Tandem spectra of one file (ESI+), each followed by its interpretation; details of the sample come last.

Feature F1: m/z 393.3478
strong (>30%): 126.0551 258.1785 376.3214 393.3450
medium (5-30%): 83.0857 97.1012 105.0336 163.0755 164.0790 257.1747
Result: Neutral losses: NH3 to 376.3214. Fragments with one fitting formula: 126.0551 C6H8NO2+, 97.1012 C7H13+, 83.0857 C6H11+. Formula: undetermined. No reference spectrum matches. Observed at 619 s.

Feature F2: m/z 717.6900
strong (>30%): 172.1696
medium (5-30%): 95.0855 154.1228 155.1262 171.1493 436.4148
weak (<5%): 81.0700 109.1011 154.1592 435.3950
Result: Fragments with one fitting formula: 172.1696 C10H22NO+, 171.1493 C9H19N2O+, 154.1228 C9H16NO+, 95.0855 C7H11+. Formula: undetermined. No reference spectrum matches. Observed at 760 s.

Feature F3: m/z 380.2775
strong (>30%): 129.0184 [C5H5O4+] 199.1329 [C11H19O3+] 213.1487 [C12H21O3+] 235.1695 251.0704 267.1956 [C16H27O3+] 380.2776 [C20H39NNaO4+ (precursor)]
medium (5-30%): 95.0857 [C7H11+] 109.1013 [C8H13+] 215.1644 [C12H23O3+]
Result: Best ion formula, uncertain: C20H39NNaO4+. This ion alone may not settle the call. Observed at 635 s.

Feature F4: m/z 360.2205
strong (>30%): 133.0649 [C9H9O+] 135.0805 [C9H11O+] 151.0755 [C9H11O2+] 311.1678 [C17H27O3S+ loss of CH7NO]
medium (5-30%): 105.0700 [C8H9+]
weak (<5%): 79.0545 107.0857 109.1014 119.0856 121.1013
Result: Likely formula C18H30O4S ([M+NH4]+, ion C18H34NO4S+). Observed at 615 s.

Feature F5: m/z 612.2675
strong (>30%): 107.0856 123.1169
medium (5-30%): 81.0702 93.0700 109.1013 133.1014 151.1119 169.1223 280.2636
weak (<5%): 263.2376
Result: Fragments with one fitting formula: 169.1223 C10H17O2+, 151.1119 C10H15O+, 133.1014 C10H13+, 123.1169 C9H15+, 109.1013 C8H13+, 107.0856 C8H11+, 93.0700 C7H9+, 81.0702 C6H9+. Formula: undetermined. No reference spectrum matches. Observed at 692 s.

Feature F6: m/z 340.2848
strong (>30%): 95.0856 [C7H11+] 140.1071 [C8H14NO+] 158.1178 [C8H16NO2+]
medium (5-30%): 81.0701 [C6H9+] 97.1012 [C7H13+] 107.0856 [C8H11+] 109.1014 [C8H13+] 121.1013 [C9H13+] 295.2095 305.2475 [C20H33O2+ loss of H2O + NH3]
Result: Likely formula C20H37NO3 ([M+H]+, ion C20H38NO3+). Observed at 635 s.

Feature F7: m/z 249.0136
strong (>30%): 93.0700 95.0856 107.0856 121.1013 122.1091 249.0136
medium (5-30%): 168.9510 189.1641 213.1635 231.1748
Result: Formula: undetermined. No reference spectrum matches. Observed at 615 s.

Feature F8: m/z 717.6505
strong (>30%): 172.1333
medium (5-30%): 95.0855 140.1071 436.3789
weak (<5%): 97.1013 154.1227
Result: Candidate ion formulas, none certain: C45H85N2O4+, score 0.90. Assuming C45H85N2O4+: fragments: 436.3789 C27H50NO3+, 172.1333 C9H18NO2+, 140.1071 C8H14NO+, 95.0855 C7H11+. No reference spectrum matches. Observed at 718 s.

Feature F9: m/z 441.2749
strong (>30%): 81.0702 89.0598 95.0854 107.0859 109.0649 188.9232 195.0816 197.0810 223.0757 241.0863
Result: Fragments with one fitting formula: 109.0649 C7H9O+, 107.0859 C8H11+, 95.0854 C7H11+, 89.0598 C4H9O2+, 81.0702 C6H9+. Commonly read as 89.0598 (polyethylene glycol unit), though other structures fit. Formula: undetermined. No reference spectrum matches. Observed at 638 s.

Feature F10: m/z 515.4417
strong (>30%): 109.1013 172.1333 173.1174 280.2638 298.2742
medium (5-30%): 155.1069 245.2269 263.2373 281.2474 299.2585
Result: Candidate ion formulas, none certain: C29H59N2O5+, score 0.69. Assuming C29H59N2O5+: fragments: 299.2585 C18H35O3+, 298.2742 C18H36NO2+, 281.2474 C18H33O2+, 280.2638 C18H34NO+, 263.2373 C18H31O+, 245.2269 C18H29+, 173.1174 C9H17O3+, 172.1333 C9H18NO2+, 155.1069 C9H15O2+, 109.1013 C8H13+. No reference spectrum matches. Observed at 661 s.

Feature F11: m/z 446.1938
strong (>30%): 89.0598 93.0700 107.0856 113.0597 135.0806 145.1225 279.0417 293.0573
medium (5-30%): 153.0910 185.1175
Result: Fragments with one fitting formula: 145.1225 C8H17O2+, 135.0806 C9H11O+, 113.0597 C6H9O2+, 107.0856 C8H11+, 93.0700 C7H9+, 89.0598 C4H9O2+. Commonly read as 89.0598 (polyethylene glycol unit), though other structures fit. Formula: undetermined. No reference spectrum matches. Observed at 601 s.

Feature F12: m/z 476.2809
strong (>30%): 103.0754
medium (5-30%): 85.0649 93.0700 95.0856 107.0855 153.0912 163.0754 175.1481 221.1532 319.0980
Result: Fragments with one fitting formula: 153.0912 C9H13O2+, 107.0855 C8H11+, 103.0754 C5H11O2+, 95.0856 C7H11+, 93.0700 C7H9+, 85.0649 C5H9O+. Candidate ion formulas, none certain: C30H38NO4+, score 0.17. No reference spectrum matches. Observed at 643 s.

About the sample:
Source given for the study: environmental samples
Instrument: Q Exactive
Study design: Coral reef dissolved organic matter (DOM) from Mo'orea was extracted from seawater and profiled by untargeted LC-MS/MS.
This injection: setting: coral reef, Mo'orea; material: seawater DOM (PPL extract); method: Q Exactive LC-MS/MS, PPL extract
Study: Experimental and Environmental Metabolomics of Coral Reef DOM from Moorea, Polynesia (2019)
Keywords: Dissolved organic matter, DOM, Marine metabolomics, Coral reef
